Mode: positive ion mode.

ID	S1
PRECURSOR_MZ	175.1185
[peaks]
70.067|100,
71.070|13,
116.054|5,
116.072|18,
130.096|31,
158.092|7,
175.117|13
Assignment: Composition C6H15N4O2+; not identified further. This scan alone may not settle the call. Observed at 14 s.

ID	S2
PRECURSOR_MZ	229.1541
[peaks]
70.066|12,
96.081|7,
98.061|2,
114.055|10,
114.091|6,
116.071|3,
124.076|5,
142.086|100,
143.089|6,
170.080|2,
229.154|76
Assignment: Tentatively Tmap, CC(C(=O)N1CCCC1C(=O)[O-])[N+](C)(C)C (C11H21N2O3, [M]+). Observed at 24 s.
Annotated peaks: 96.081 C6H10N+; 114.055 C5H8NO2+; 114.091 C6H12NO+; 124.076 C7H10NO+; 142.086 C7H12NO2+ (loss of C4H9NO); 229.154 C11H21N2O3+ (precursor)
Candidates, with the chance of each: Tmap, CC(C(=O)N1CCCC1C(=O)[O-])[N+](C)(C)C as [M]+ 69%; C[N+](C)(C)CCC(=O)N1CCCC1C(=O)O as [M]+ (in silico) 3%; other 28%

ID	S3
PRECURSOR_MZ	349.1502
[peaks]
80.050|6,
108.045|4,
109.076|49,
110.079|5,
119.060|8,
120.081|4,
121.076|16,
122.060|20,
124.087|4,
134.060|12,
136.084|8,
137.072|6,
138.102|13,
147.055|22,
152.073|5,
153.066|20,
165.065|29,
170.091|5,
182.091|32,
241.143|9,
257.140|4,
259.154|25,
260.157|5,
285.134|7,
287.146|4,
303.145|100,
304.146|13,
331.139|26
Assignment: Likely formula C16H20N4O5 ([M+H]+, ion C16H21N4O5+). Observed at 33 s.
Annotated peaks: 80.050 C5H6N+; 108.045 C6H6NO+; 109.076 C6H9N2+; 119.060 C7H7N2+; 120.081 C8H10N+; 121.076 C7H9N2+; 122.060 C7H8NO+; 134.060 C8H8NO+; 138.102 C7H12N3+; 147.055 C8H7N2O+; 153.066 C7H9N2O2+; 165.065 C8H9N2O2+; 170.091 C7H12N3O2+; 182.091 C8H12N3O2+; 259.154 C14H19N4O+ (loss of C2H2O4); 285.134 C15H17N4O2+ (loss of CH2O2 + H2O); 303.145 C15H19N4O3+ (loss of CH2O2); 331.139 C16H19N4O4+ (loss of H2O)

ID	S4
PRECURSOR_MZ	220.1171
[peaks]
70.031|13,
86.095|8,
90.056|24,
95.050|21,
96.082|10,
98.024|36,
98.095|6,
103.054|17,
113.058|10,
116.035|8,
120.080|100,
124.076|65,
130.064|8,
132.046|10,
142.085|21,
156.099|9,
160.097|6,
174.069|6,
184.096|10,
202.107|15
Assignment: [M+H]+ of C9H17NO5, probably pantothenic acid, CC(C)(CO)C(O)C(=O)NCCC(=O)O. Observed at 39 s.
Annotated peaks: 90.056 C3H8NO2+; 98.024 C4H4NO2+; 98.095 C6H12N+; 103.054 C8H7+; 116.035 C4H6NO3+ from *C(=O)NCCC(=O)O; 120.080 C8H10N+; 124.076 C7H10NO+ (loss of C2H8O4); 142.085 C7H12NO2+ (loss of C2H6O3); 160.097 C7H14NO3+ from *CNC(=O)C(O)C(C)(C)CO; 184.096 C9H14NO3+ (loss of 2 H2O); 202.107 C9H16NO4+ (loss of H2O)
Candidates for C9H17NO5 [M+H]+, with the chance of each: pantothenic acid, CC(C)(CO)C(O)C(=O)NCCC(=O)O 88%; other 12%

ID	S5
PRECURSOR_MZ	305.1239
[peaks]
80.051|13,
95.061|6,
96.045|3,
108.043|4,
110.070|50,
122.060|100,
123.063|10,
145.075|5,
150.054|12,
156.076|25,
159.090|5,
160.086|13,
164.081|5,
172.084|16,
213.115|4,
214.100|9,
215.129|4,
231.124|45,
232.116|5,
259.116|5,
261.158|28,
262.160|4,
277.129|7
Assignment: Likely formula C14H16N4O4 ([M+H]+, ion C14H17N4O4+). Likely class: Carboxylic acids and derivatives. Observed at 43 s.
Annotated peaks: 95.061 C5H7N2+; 110.070 C5H8N3+; 122.060 C7H8NO+; 145.075 C9H9N2+; 150.054 C8H8NO2+; 156.076 C6H10N3O2+; 160.086 C9H10N3+; 164.081 C8H10N3O+; 231.124 C12H15N4O+ (loss of C2H2O3); 277.129 C13H17N4O3+ (loss of CO)
Candidates for C14H16N4O4 [M+H]+, with the chance of each: O=Cc1cccn1CCC(=O)NC(Cc1cnc[nH]1)C(=O)O (in silico) 14%; CC(=O)c1cccn1CC(=O)NC(Cc1cnc[nH]1)C(=O)O (in silico) 3%; other 83%

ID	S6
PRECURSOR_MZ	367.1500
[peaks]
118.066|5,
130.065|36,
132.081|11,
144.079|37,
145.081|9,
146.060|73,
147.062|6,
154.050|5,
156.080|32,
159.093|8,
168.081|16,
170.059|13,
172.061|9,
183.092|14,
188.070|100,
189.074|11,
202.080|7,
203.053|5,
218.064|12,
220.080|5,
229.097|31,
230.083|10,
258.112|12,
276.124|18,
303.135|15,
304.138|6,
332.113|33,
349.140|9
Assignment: [M+H]+ of C17H22N2O7, probably 1-beta-D-Glucopyranosyl-L-tryptophan, NC(Cc1cn(C2OC(CO)C(O)C(O)C2O)c2ccccc12)C(=O)O. Likely class: Nucleoside and nucleotide analogues. Observed at 52 s.
Annotated peaks: 130.065 C9H8N+ indolylmethyl (quinolinium); 132.081 C9H10N+; 146.060 C9H8NO+; 154.050 C7H8NO3+; 156.080 C11H10N+; 168.081 C12H10N+; 170.059 C11H8NO+; 183.092 C12H11N2+; 188.070 C11H10NO2+; 203.053 C8H11O6+; 229.097 C13H13N2O2+; 258.112 C15H16NO3+; 303.135 C16H19N2O4+ (loss of CH2O2 + H2O); 332.113 C17H18NO6+ (loss of H2O + NH3); 349.140 C17H21N2O6+ (loss of H2O)
Candidates for C17H22N2O7 [M+H]+, with the chance of each: 1-beta-D-Glucopyranosyl-L-tryptophan, NC(Cc1cn(C2OC(CO)C(O)C(O)C2O)c2ccccc12)C(=O)O 71%; Tryptophan 2-C-mannoside, NC(Cc1c(C2OC(CO)C(O)C(O)C2O)[nH]c2ccccc12)C(=O)O 9%; other 20%

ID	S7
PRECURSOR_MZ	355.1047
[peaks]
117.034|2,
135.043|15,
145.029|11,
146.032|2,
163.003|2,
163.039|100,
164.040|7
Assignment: [M+H]+ of C16H18O9, probably Chlorogenic Acid, O=C(C=Cc1ccc(O)c(O)c1)OC1CC(O)(C(=O)O)CC(O)C1O. Likely class: Cinnamic acids and derivatives. Observed at 126 s.
Annotated peaks: 135.043 C8H7O2+ from *C=Cc1ccc(O)c(O)c1; 163.039 C9H7O3+ caffeoyl acylium
Candidates for C16H18O9 [M+H]+, with the chance of each: Chlorogenic Acid, O=C(C=Cc1ccc(O)c(O)c1)OC1CC(O)(C(=O)O)CC(O)C1O 74%; Cryptochlorogenic acid, O=C(C=Cc1ccc(O)c(O)c1)OC1C(O)CC(O)(C(=O)O)CC1O 4%; other 22%

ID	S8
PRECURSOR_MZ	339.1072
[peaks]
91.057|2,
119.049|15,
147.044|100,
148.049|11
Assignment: [M+H]+ of C16H18O8; a weak lead is 4-P-Coumaroylquinic acid, O=C(C=Cc1ccc(O)cc1)OC1C(O)CC(O)(C(=O)O)CC1O or something close to it. Observed at 189 s.
Annotated peaks: 119.049 C8H7O+; 147.044 C9H7O2+
Candidates for C16H18O8 [M+H]+, with the chance of each: O=C(C=Cc1ccc(O)cc1)OC1CC(O)(C(=O)O)CC(O)C1O 30%; 4-P-Coumaroylquinic acid, O=C(C=Cc1ccc(O)cc1)OC1C(O)CC(O)(C(=O)O)CC1O 12%; other 58%

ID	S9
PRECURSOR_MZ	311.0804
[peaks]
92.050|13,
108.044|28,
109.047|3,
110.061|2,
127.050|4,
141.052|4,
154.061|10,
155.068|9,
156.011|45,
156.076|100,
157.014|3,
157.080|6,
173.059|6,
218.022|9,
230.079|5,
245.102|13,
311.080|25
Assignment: [M+H]+ of C12H14N4O4S, probably Sulfadimethoxine, COc1cc(NS(=O)(=O)c2ccc(N)cc2)nc(OC)n1. Likely class: Benzene and substituted derivatives. Observed at 261 s.
Annotated peaks: 92.050 C6H6N+ from *c1ccc(N)cc1; 108.044 C6H6NO+; 154.061 C6H8N3O2+ from *Nc1cc(OC)nc(OC)n1; 156.011 C6H6NO2S+ from *S(=O)(=O)c1ccc(N)cc1; 156.076 C6H10N3O2+ from *Nc1cc(OC)nc(OC)n1; 218.022 C6H8N3O4S+ from *S(=O)(=O)Nc1cc(OC)nc(OC)n1; 245.102 C12H13N4O2+ (loss of H2O2S); 311.080 C12H15N4O4S+ (precursor)
Candidates for C12H14N4O4S [M+H]+, with the chance of each: Sulfadimethoxine, COc1cc(NS(=O)(=O)c2ccc(N)cc2)nc(OC)n1 79%; sulphamoprine, COc1cc(OC)nc(NS(=O)(=O)c2ccc(N)cc2)n1 9%; Sulfadoxine, COc1ncnc(NS(=O)(=O)c2ccc(N)cc2)c1OC 5%; other 7%

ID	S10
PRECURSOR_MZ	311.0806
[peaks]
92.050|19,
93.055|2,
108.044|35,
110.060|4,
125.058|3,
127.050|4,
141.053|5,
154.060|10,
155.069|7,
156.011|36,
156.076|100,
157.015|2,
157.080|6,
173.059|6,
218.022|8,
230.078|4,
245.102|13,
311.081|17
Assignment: [M+H]+ of C12H14N4O4S, probably Sulfadimethoxine, COc1cc(NS(=O)(=O)c2ccc(N)cc2)nc(OC)n1. Likely class: Benzene and substituted derivatives. Observed at 264 s.
Annotated peaks: 92.050 C6H6N+ from *c1ccc(N)cc1; 108.044 C6H6NO+; 154.060 C6H8N3O2+ from *Nc1cc(OC)nc(OC)n1; 155.069 C8H11O3+; 156.011 C6H6NO2S+ from *S(=O)(=O)c1ccc(N)cc1; 156.076 C6H10N3O2+ from *Nc1cc(OC)nc(OC)n1; 218.022 C6H8N3O4S+ from *S(=O)(=O)Nc1cc(OC)nc(OC)n1; 245.102 C12H13N4O2+ (loss of H2O2S); 311.081 C12H15N4O4S+ (precursor)
Candidates for C12H14N4O4S [M+H]+, with the chance of each: Sulfadimethoxine, COc1cc(NS(=O)(=O)c2ccc(N)cc2)nc(OC)n1 79%; sulphamoprine, COc1cc(OC)nc(NS(=O)(=O)c2ccc(N)cc2)n1 9%; Sulfadoxine, COc1ncnc(NS(=O)(=O)c2ccc(N)cc2)c1OC 5%; other 7%

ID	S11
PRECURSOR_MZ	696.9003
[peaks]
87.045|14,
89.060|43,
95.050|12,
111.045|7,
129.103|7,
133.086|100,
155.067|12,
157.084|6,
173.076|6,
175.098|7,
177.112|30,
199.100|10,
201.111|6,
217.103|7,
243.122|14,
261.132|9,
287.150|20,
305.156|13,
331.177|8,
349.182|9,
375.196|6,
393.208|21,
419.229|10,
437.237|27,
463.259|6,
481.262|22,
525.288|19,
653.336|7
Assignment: Fragments with one fitting formula: 133.086 C6H13O3+, 95.050 C6H7O+, 89.060 C4H9O2+. Possible markers: 133.086 (polyethylene glycol unit), 89.060 (polyethylene glycol unit). Observed at 269 s.

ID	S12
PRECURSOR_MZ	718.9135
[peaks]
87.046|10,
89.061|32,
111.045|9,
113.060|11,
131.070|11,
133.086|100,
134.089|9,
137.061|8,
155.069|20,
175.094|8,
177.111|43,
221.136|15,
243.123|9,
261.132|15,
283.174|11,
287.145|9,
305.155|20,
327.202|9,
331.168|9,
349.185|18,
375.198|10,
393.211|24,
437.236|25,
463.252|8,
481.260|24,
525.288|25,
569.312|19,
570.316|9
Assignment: Fragments with one fitting formula: 133.086 C6H13O3+, 131.070 C6H11O3+, 113.060 C6H9O2+. Possible markers: 133.086 (polyethylene glycol unit). Observed at 270 s.

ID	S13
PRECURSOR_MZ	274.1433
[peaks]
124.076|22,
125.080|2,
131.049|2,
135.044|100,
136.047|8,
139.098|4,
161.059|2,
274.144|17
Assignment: [M+H]+ of C16H19NO3, probably Piperamide-C5:1, O=C(C=CCCc1ccc2c(c1)OCO2)N1CCCC1. Likely class: Benzodioxoles. Observed at 331 s.
Annotated peaks: 124.076 C7H10NO+ from *C=CC(=O)N1CCCC1; 135.044 C8H7O2+ methylenedioxybenzyl or methoxybenzoyl; 274.144 C16H20NO3+ (precursor)
Candidates for C16H19NO3 [M+H]+, with the chance of each: Piperamide-C5:1, O=C(C=CCCc1ccc2c(c1)OCO2)N1CCCC1 71%; other 29%

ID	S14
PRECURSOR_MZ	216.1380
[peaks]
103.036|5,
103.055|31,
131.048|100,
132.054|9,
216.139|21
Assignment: Tentative composition C14H18NO+. This spectrum alone may not be enough to confirm it. Observed at 337 s.
Annotated peaks: 131.048 C9H7O+ (loss of C5H11N); 216.139 C14H18NO+ (precursor)

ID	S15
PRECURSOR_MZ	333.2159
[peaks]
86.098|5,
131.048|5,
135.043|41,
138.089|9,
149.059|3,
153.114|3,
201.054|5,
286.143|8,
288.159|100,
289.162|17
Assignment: Tentative composition C19H29N2O3+. Observed at 360 s.
Annotated peaks: 131.048 C9H7O+; 135.043 C8H7O2+; 288.159 C17H22NO3+ (loss of C2H7N)

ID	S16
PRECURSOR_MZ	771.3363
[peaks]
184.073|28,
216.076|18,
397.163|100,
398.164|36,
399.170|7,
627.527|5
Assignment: Tentative composition C42H52NaO12+. This scan alone may not settle the call. Observed at 374 s.
Annotated peaks: 184.073 C9H12O4+•

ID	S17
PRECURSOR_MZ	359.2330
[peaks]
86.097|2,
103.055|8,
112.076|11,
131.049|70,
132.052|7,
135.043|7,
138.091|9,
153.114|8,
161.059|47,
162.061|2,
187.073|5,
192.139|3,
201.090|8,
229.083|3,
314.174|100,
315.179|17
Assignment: Candidate ion formulas, none certain: C21H31N2O3+ (score 0.62, explains 70%). If right, neutral C21H30N2O3, [M+H]+. If C21H31N2O3+: fragments: 314.174 C19H24NO3+, 201.090 C13H13O2+, 161.059 C10H9O2+, 138.091 C8H12NO+, 131.049 C9H7O+, 112.076 C6H10NO+. Losses from the precursor: C2H7N to 314.174. Observed at 389 s.

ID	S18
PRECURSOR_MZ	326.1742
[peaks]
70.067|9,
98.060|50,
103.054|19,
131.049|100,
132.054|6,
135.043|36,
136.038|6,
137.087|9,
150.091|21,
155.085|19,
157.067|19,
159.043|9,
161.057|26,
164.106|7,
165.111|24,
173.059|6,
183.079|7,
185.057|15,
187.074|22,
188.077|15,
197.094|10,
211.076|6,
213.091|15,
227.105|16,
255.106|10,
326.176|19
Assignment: Tentatively O=C(C=CC=CCCC=Cc1ccc2c(c1)OCO2)N1CCCC1 (C20H23NO3, [M+H]+). Likely class: Benzodioxoles. Observed at 395 s.
Annotated peaks: 98.060 C5H8NO+; 103.054 C8H7+; 131.049 C9H7O+; 135.043 C8H7O2+; 136.038 C7H6NO2+; 150.091 C9H12NO+; 155.085 C12H11+; 159.043 C10H7O2+; 173.059 C11H9O2+; 183.079 C13H11O+; 187.074 C12H11O2+; 211.076 C14H11O2+; 213.091 C14H13O2+; 227.105 C15H15O2+ (loss of C5H9NO); 326.176 C20H24NO3+ (precursor)
Candidates for C20H23NO3 [M+H]+, with the chance of each: O=C(C=CC=CCCC=Cc1ccc2c(c1)OCO2)N1CCCC1 52%; other 48%

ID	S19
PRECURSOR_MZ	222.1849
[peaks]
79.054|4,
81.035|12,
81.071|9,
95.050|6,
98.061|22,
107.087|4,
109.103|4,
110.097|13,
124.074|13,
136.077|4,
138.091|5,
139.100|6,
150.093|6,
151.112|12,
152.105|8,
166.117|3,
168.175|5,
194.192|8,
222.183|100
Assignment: Tentative composition C14H24NO+. This spectrum alone may not be enough to confirm it. Observed at 395 s.

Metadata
Source given for the study: food metagenome
MS platform: maXis
Sample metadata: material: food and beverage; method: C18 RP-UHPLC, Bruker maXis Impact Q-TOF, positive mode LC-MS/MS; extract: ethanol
Project: Global Foodomics dataset 3500
